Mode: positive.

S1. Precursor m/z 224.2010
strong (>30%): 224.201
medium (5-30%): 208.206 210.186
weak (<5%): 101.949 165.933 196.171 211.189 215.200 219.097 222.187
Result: Best ion formula, uncertain: C14H26NO+. Elutes at 3.9 min.

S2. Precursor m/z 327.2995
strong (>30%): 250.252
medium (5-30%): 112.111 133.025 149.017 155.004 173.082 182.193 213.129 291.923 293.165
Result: Best ion formula, uncertain: C19H39N2O2+. This scan alone may not settle the call. Some main peaks are unassigned, so the spectrum may be mixed. Elutes at 4.3 min.

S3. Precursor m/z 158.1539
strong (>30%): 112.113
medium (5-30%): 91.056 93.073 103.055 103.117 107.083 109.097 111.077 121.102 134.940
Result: Best ion formula, uncertain: C9H20NO+. Some main peaks are unassigned, so the spectrum may be mixed. Elutes at 4.3 min.

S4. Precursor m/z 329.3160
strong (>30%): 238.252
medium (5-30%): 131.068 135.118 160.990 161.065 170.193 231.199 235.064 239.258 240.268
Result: Best ion formula, uncertain: C19H41N2O2+. This scan alone may not settle the call. Estimated probability 0.76. Elutes at 4.4 min.
Peaks: 135.118: C10H15+ | 238.252: C16H32N+ loss of C3H9NO2 | 240.268: C16H34N+ loss of C3H7NO2

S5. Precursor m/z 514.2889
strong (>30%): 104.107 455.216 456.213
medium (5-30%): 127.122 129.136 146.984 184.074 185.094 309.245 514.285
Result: A weak lead: LPC 16:2, C24H46NO7P, [M+Na]+. Estimated probability 0.57. Elutes at 5.6 min.
Peaks: 104.107: C5H14NO+ | 146.984: C4H4O4P+ | 455.216: C21H37NaO7P+ loss of C3H9N | 456.213: C20H36NNaO7P+ loss of C4H10 | 514.285: C24H46NNaO7P+ (precursor)

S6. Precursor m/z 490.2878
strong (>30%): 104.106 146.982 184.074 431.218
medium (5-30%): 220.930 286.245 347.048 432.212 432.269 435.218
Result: Likely the lipid LPC 14:0 (C22H46NO7P, [M+Na]+). Estimated probability 0.74. Elutes at 5.7 min.
Peaks: 104.106: C5H14NO+ | 431.218: C19H37NaO7P+ loss of C3H9N | 432.212: C18H36NNaO7P+ loss of C4H10

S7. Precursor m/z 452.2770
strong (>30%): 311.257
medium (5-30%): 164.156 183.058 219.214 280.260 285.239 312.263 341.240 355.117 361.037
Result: A weak lead: LPE 16:1, C21H42NO7P, [M+H]+. Estimated probability 0.57. Elutes at 5.8 min.
Peaks: 280.260: C18H34NO+ | 285.239: C17H33O3+ | 311.257: C19H35O3+

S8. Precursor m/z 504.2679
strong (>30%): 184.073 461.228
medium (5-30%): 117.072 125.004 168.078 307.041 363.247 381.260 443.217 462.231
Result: Best ion formula, uncertain: C22H44NNaO8P+. Class: Glycerophospholipids. Estimated probability 0.81. Elutes at 5.9 min.
Peaks: 363.247: C20H36NaO4+ | 381.260: C20H38NaO5+ | 443.217: C20H37NaO7P+ loss of C2H7NO | 461.228: C20H39NaO8P+ loss of C2H5N

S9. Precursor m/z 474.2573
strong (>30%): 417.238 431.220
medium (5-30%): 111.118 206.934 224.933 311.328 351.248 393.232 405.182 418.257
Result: Best ion formula, uncertain: C21H42NNaO7P+. This scan alone may not settle the call. Elutes at 5.9 min.

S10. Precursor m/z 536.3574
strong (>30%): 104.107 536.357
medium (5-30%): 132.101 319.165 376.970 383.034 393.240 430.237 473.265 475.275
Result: [M+H]+ of C30H49NO7; a weak lead is LDGCC 20:5, CCC=CCC=CCC=CCC=CCC=CCCCC(=O)OCC(O)COC(OCC[N+](C)(C)C)C(=O)[O-] or something close to it. Estimated probability 0.64. Elutes at 5.9 min.
Possible structures for C30H49NO7 [M+H]+ (probability): LDGCC 20:5, CCC=CCC=CCC=CCC=CCC=CCCCC(=O)OCC(O)COC(OCC[N+](C)(C)C)C(=O)[O-] (31%) | other (69%)
Peaks: 104.107: C5H14NO+ | 132.101: C6H14NO2+ | 536.357: C30H50NO7+ (precursor)

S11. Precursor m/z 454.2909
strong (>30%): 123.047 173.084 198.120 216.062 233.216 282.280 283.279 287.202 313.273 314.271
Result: A weak lead: LPE 16:0, C21H44NO7P, [M+H]+. This scan alone may not settle the call. Estimated probability 0.52. Elutes at 6.1 min.
Peaks: 216.062: C5H15NO6P+ | 282.280: C18H36NO+ | 287.202: C19H27O2+ | 313.273: C19H37O3+

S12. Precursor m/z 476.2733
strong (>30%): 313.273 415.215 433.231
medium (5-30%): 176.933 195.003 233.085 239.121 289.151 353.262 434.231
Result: Likely the lipid LPE 16:0 (C21H44NO7P, [M+Na]+). Estimated probability 0.81. Elutes at 6.2 min.
Peaks: 313.273: C19H37O3+ | 353.262: C19H38NaO4+ | 433.231: C19H39NaO7P+ loss of C2H5N | 434.231: C18H38NNaO7P+ loss of C3H6

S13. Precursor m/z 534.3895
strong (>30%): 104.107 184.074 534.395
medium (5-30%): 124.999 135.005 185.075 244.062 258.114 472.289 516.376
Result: A weak lead: LPC O-20:2, C28H56NO6P, [M+H]+. Estimated probability 0.57. Elutes at 6.6 min.
Peaks: 104.107: C5H14NO+ | 124.999: C2H6O4P+ | 516.376: C28H55NO5P+ loss of H2O | 534.395: C28H57NO6P+ (precursor)

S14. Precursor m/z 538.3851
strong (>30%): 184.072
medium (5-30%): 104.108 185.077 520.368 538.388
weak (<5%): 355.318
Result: A weak lead: LPC 19:0, C27H56NO7P, [M+H]+. Estimated probability 0.57. Elutes at 7.0 min.
Peaks: 104.108: C5H14NO+ | 184.072: C5H15NO4P+ | 355.318: C22H43O3+ | 538.388: C27H57NO7P+ (precursor)

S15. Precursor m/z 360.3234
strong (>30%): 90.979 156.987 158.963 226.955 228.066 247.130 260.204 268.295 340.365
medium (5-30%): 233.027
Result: Best ion formula, uncertain: C22H43NNaO+. Another ion of the same compound would help confirm this. Some main peaks are unassigned, so the spectrum may be mixed. Elutes at 9.1 min.

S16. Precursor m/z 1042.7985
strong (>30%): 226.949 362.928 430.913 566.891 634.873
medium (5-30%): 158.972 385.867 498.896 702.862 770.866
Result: Best ion formula, uncertain: C64H109NNaO8+. Another ion of the same compound would help confirm this. Some main peaks are unassigned, so the spectrum may be mixed. Elutes at 10.5 min.

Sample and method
Species named by the depositors: Scleractinia
Instrument: maXis
Preparation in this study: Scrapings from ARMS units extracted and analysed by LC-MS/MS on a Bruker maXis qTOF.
Sample: material: ARMS unit scrapings; method: maXis qTOF LC-MS; setting: coral reef with pH gradient, Papua New Guinea
Project: Papua New Guinea pH gradient ARMS
Tags: marine, coral, ARMS
Repository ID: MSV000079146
